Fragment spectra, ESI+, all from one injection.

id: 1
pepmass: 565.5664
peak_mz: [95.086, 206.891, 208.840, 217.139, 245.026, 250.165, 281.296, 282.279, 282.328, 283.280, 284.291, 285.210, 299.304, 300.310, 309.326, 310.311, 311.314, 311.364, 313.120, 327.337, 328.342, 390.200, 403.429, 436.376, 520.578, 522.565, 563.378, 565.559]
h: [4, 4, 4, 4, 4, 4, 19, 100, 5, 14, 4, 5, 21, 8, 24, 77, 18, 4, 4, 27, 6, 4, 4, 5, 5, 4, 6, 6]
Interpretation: [M+H]+ of C36H72N2O2; probably N-[2-(hexadecanoylamino)ethyl]octadecanamide, CCCCCCCCCCCCCCCCCC(=O)NCCNC(=O)CCCCCCCCCCCCCCC or a near isomer. Confidence 0.71. Elutes at 617 s.
Peaks:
- 522.565 = C35H72NO+ (HNCO lost)
- 327.337 = C20H43N2O+
- 310.311 = C20H40NO+
- 309.326 = C20H41N2+
- 299.304 = C18H39N2O+
- 282.279 = C18H36NO+
- 281.296 = C18H37N2+
Candidates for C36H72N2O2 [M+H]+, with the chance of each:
- N-[2-(hexadecanoylamino)ethyl]octadecanamide, CCCCCCCCCCCCCCCCCC(=O)NCCNC(=O)CCCCCCCCCCCCCCC 71%
- something else 29%

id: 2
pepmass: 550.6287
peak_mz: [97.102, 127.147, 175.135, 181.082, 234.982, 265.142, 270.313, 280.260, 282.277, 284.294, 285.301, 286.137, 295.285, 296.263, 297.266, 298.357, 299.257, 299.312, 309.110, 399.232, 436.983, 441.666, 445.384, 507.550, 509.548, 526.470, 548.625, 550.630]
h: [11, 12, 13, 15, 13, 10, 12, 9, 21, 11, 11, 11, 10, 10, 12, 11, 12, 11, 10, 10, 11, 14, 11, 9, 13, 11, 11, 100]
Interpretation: Tentative composition C38H80N+. Some main peaks are unassigned, so the spectrum may be mixed. Elutes at 624 s.

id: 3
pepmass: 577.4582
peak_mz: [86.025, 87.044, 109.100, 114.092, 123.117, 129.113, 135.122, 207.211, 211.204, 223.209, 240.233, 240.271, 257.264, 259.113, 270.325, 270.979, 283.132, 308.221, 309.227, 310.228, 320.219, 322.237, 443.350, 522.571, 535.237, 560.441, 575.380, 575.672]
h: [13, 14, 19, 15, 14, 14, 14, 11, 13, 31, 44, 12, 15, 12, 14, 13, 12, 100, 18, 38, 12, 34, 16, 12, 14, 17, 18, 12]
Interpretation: Small ions: 123.117 C9H15+, 87.044 C4H7O2+. Formula: undetermined. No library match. Elutes at 670 s.

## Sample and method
Source given for the study: Homo sapiens
MS platform: maXis
Preparation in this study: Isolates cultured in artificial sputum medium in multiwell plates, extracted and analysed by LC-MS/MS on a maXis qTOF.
Run details: material: culture; medium: artificial sputum medium
Data set: CF Strains ASM Media
Tags: Cystic Fibrosis, isolates, pathogen
